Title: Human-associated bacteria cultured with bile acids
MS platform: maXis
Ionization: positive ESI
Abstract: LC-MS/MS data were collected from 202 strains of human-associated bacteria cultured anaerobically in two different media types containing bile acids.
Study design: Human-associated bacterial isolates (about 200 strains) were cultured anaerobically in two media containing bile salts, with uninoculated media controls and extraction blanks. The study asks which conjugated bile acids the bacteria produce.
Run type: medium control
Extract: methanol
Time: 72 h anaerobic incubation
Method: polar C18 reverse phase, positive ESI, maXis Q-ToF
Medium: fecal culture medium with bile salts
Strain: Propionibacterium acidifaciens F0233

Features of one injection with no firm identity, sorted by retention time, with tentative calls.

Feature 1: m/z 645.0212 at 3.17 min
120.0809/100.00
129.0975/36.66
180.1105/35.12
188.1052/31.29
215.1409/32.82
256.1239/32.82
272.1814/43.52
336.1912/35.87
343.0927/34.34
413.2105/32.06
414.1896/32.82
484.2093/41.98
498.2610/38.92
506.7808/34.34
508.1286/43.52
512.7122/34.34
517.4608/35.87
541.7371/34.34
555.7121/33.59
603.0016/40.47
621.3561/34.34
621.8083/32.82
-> Low-mass fragments fit 120.0809 C8H10N+. Possible markers: 120.0809 (phenylalanine immonium).

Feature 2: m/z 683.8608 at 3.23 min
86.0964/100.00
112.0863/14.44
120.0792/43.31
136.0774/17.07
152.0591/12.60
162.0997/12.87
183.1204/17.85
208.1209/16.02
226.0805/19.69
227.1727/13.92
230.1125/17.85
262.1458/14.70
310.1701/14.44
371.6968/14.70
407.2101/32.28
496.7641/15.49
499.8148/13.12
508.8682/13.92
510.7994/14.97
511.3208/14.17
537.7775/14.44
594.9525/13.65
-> Low-mass fragments fit 112.0863 C5H10N3+, 86.0964 C5H12N+. Possible markers: 86.0964 (leucine or isoleucine immonium).

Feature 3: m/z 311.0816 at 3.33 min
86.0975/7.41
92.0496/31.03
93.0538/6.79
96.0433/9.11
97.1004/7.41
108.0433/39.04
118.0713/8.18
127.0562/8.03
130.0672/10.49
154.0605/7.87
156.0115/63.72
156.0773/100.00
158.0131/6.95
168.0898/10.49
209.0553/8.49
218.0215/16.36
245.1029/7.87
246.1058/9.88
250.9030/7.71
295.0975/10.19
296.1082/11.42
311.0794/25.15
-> Tentatively Sulfadimethoxine, COc1cc(NS(=O)(=O)c2ccc(N)cc2)nc(OC)n1 (C12H14N4O4S, [M+H]+).
Structure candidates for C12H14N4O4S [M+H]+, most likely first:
- Sulfadimethoxine, COc1cc(NS(=O)(=O)c2ccc(N)cc2)nc(OC)n1 (0.56)
- Sulfadoxine, COc1ncnc(NS(=O)(=O)c2ccc(N)cc2)c1OC (0.11)
- sulphamoprine, COc1cc(OC)nc(NS(=O)(=O)c2ccc(N)cc2)n1 (0.10)
- COc1cc(NS(=O)(=O)c2ccc(N)cc2)nc(CO)n1 (in silico) (0.03)
- other (0.20)
Fragment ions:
- m/z 92.0496 C6H6N+
- m/z 108.0433 C4H4N4+•
- m/z 154.0605 C6H8N3O2+
- m/z 156.0115 C6H6NO2S+
- m/z 156.0773 C6H10N3O2+
- m/z 168.0898 C8H12N2O2+•
- m/z 209.0553 C9H9N2O4+
- m/z 245.1029 C12H13N4O2+ (loss of H2O2S)
- m/z 311.0794 precursor

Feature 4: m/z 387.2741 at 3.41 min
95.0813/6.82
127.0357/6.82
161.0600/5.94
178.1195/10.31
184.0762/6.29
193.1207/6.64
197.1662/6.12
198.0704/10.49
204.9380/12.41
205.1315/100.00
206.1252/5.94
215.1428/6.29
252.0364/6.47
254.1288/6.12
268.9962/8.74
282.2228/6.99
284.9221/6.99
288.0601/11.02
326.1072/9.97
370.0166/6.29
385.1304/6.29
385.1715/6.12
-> The ion is C20H36N4NaO2+. A better scan would help confirm this.
Fragment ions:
- m/z 161.0600 C10H9O2+
- m/z 178.1195 C9H17NNaO+
- m/z 184.0762 C12H10NO+
- m/z 205.1315 C10H18N2NaO+
- m/z 206.1252 C9H17N3NaO+
- m/z 215.1428 C15H19O+

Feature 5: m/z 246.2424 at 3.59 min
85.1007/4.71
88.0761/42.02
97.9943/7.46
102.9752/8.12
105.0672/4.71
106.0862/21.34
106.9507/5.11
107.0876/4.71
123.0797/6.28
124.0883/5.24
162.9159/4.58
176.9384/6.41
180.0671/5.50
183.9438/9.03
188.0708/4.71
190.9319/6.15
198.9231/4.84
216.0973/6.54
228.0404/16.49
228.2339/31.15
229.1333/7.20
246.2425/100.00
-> The ion is C14H32NO2+.

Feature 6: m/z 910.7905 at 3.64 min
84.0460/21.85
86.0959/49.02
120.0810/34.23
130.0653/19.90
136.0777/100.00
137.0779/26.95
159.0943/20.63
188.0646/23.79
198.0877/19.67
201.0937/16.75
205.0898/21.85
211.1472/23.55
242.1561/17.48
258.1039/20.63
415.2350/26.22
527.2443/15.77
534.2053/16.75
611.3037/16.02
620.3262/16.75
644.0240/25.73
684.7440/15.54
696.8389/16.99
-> Low-mass fragments fit 130.0653 C9H8N+, 120.0810 C8H10N+, 86.0959 C5H12N+. Possible markers: 130.0653 (indole methylene), 120.0810 (phenylalanine immonium), 86.0959 (leucine or isoleucine immonium).

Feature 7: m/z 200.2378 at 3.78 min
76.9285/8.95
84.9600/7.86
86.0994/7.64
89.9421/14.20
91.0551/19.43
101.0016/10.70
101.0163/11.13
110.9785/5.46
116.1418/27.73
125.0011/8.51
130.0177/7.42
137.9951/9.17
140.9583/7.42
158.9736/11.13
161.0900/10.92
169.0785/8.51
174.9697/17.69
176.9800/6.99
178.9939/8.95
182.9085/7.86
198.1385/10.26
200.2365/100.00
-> Ion formula probably C13H30N+. A better scan would help confirm this.

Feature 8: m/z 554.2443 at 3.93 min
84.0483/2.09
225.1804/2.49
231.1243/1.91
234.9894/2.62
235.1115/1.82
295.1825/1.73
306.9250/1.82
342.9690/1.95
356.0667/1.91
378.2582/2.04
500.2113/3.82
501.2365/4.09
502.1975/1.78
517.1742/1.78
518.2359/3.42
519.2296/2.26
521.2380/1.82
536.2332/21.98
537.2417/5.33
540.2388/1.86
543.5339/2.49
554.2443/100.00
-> Losses from the precursor: H2O to 536.2332, 3 H2O to 500.2113.

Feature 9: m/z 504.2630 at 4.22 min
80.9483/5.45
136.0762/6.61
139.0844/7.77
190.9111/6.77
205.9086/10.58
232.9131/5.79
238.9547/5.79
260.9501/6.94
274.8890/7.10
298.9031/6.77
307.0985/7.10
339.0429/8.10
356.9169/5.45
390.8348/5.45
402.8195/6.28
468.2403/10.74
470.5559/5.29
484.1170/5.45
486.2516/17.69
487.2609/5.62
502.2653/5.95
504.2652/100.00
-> Losses from the precursor: H2O to 486.2516, 2 H2O to 468.2403. Low-mass fragments fit 136.0762 C8H10NO+. Possible markers: 136.0762 (tyrosine immonium).

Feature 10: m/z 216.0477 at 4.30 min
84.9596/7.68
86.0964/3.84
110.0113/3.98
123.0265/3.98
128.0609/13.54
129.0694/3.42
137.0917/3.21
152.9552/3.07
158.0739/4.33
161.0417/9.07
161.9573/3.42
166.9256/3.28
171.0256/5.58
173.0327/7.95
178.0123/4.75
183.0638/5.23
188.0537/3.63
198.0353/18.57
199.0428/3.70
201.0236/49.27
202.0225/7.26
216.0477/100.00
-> C12H10NOS+; most likely C12H9NOS as [M+H]+. No structure assigned. A better scan would help confirm this.
Fragment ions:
- m/z 123.0265 C7H7S+ (loss of C5H3NO)
- m/z 129.0694 C10H9+ (loss of C2HNOS)
- m/z 161.0417 C10H9S+ (loss of C2HNO)
- m/z 171.0256 C11H7S+ (loss of CH3NO)
- m/z 188.0537 C11H10NS+ (loss of CO)
- m/z 201.0236 C11H7NOS+•
- m/z 216.0477 precursor

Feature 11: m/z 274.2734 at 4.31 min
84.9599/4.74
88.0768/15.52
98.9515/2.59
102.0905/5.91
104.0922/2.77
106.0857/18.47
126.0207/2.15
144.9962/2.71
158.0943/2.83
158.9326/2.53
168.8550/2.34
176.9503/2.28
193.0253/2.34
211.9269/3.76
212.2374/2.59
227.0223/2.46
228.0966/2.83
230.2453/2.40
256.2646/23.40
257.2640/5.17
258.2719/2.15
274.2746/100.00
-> C16H36NO2+; most likely C16H35NO2 as [M+H]+. No structure assigned.
Structure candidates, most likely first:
- Lauryldiethanolamine, CCCCCCCCCCCCN(CCO)CCO as [M+H]+ (0.36)
- Palmitic acid, CCCCCCCCCCCCCCCC(=O)O as [M+NH4]+ (0.31)
- other (0.33)
Fragment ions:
- m/z 102.0905 C5H12NO+
- m/z 106.0857 C4H12NO2+
- m/z 212.2374 C14H30N+ (loss of C2H6O2)
- m/z 256.2646 C16H34NO+ (loss of H2O)
- m/z 274.2746 precursor

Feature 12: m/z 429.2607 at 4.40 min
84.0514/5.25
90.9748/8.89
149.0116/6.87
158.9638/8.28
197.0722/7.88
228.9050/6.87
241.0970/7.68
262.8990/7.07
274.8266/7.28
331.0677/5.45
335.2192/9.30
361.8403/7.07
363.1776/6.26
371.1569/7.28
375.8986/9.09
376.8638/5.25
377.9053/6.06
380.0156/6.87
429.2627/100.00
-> Ion formula probably C24H38NaO5+. A better scan would help confirm this.

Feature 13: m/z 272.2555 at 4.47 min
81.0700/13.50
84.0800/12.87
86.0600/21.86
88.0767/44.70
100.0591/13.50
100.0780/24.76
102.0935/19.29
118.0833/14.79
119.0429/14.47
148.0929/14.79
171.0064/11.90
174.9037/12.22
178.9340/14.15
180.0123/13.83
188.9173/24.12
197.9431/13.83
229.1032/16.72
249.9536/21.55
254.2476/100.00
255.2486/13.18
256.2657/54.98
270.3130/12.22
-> Unassigned.

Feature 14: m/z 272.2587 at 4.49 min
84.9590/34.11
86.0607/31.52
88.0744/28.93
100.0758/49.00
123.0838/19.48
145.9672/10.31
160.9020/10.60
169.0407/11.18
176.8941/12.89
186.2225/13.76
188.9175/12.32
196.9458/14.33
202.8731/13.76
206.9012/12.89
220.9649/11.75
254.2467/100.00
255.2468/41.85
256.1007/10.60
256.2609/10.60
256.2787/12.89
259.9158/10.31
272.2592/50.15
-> C16H34NO2+; most likely C16H33NO2 as [M+H]+. No structure assigned.

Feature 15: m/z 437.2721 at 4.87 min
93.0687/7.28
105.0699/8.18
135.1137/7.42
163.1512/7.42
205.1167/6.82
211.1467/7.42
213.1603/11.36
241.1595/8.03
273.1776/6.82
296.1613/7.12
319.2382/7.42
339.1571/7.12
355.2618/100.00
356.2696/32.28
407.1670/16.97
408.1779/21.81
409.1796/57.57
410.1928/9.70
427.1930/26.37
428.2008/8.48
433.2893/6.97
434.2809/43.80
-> Ion formula probably C25H41O4S+. A better scan would help confirm this. Some main peaks are unassigned, so the spectrum may be mixed.

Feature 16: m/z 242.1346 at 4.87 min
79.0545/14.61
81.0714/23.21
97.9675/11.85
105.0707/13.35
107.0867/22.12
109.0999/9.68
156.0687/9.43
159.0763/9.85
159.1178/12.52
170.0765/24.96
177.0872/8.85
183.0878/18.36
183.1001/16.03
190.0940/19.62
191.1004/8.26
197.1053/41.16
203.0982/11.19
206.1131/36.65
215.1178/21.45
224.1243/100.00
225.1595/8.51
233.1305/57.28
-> Losses from the precursor: H2O to 224.1243, 2 H2O to 206.1131. Low-mass fragments fit 105.0707 C8H9+.

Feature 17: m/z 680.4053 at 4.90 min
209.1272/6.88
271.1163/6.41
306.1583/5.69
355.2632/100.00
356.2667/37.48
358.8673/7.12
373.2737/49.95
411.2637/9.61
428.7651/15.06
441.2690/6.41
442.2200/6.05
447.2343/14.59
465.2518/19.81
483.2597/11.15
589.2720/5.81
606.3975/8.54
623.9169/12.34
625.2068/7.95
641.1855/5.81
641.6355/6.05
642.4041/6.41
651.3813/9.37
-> Ion formula probably C36H58NO11+. A better scan would help confirm this.
Fragment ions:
- m/z 271.1163 C13H19O6+
- m/z 355.2632 C24H35O2+
- m/z 373.2737 C24H37O3+
- m/z 441.2690 C20H41O10+
- m/z 483.2597 C25H39O9+
- m/z 606.3975 C34H56NO8+ (loss of C2H2O3)

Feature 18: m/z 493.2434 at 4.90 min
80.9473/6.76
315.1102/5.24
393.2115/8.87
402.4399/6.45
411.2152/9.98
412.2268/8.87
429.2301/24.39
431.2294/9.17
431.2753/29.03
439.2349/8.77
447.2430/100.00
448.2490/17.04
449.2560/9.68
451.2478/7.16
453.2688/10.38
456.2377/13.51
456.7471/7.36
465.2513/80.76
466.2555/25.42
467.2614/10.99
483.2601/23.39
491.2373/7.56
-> Ion formula probably C27H33N4O5+. A better scan would help confirm this.

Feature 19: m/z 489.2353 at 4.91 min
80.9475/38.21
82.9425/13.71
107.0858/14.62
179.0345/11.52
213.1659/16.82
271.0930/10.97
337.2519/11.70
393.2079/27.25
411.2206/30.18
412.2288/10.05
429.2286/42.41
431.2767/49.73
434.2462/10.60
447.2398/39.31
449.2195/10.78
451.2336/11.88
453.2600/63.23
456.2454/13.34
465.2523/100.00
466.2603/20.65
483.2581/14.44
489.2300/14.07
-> Losses from the precursor: HCl to 453.2600. Low-mass fragments fit 107.0858 C8H11+.

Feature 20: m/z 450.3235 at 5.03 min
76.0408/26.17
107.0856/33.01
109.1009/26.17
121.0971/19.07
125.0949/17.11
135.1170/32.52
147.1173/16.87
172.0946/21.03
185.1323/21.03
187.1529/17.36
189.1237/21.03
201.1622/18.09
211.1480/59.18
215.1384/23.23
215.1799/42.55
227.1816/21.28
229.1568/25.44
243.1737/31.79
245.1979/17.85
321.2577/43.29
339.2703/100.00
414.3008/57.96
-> The ion is C26H44NO5+.

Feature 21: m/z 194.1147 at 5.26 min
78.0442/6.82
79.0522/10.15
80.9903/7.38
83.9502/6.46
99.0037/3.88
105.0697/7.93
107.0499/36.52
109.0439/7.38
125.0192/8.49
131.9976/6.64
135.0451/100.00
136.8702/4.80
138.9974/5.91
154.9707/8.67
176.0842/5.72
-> No annotation.

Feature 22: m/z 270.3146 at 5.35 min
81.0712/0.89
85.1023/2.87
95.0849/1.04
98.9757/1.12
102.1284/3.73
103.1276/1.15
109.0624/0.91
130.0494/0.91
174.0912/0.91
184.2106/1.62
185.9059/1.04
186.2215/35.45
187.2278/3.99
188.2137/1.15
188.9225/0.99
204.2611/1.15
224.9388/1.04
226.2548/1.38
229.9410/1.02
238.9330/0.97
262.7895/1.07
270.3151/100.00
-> The ion is C18H40N+. Class: Organonitrogen compounds. A better scan would help confirm this.
Fragment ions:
- m/z 102.1284 C6H16N+
- m/z 186.2215 C12H28N+ (loss of C6H12)
- m/z 270.3151 precursor
